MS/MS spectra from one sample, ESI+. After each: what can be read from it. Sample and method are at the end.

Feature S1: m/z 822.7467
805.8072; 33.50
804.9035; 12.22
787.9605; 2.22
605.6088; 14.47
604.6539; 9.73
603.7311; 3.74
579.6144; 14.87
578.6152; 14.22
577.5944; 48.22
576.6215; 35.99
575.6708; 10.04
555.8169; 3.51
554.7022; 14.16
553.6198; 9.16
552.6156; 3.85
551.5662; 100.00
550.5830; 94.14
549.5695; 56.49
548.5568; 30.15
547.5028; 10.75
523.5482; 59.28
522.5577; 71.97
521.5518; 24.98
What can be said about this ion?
Ion formula probably C51H98NO6+. The selected precursor is its M+2 isotope peak. Retention time: 27.3 min.

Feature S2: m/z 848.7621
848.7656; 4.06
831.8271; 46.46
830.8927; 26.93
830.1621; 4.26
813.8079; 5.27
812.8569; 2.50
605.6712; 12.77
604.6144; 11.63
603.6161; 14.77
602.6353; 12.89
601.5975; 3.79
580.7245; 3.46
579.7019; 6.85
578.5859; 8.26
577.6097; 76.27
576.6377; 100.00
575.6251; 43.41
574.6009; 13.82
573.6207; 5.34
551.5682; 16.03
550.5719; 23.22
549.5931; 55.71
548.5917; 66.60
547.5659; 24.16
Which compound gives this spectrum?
Composition C53H100NO6+; not identified further. The selected precursor is its M+2 isotope peak. Retention time: 27.4 min.

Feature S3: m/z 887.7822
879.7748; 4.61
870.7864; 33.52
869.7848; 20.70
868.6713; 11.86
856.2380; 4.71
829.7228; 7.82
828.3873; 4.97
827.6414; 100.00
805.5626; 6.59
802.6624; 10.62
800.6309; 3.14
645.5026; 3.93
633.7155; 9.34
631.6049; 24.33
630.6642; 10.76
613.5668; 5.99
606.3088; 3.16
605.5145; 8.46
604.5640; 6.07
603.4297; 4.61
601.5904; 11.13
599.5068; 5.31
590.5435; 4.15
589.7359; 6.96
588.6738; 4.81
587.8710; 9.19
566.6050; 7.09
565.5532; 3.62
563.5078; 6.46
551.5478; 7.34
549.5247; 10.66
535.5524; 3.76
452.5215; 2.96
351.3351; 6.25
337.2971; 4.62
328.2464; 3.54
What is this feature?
Ion formula probably C55H103N2O6+. Another ion of the same compound would help confirm this. Retention time: 27.4 min.

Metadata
Species: Homo sapiens
Mass spectrometer: LTQ Orbitrap Velos
Strain: HEK293T
Material: cells
Time: 48 h
Study: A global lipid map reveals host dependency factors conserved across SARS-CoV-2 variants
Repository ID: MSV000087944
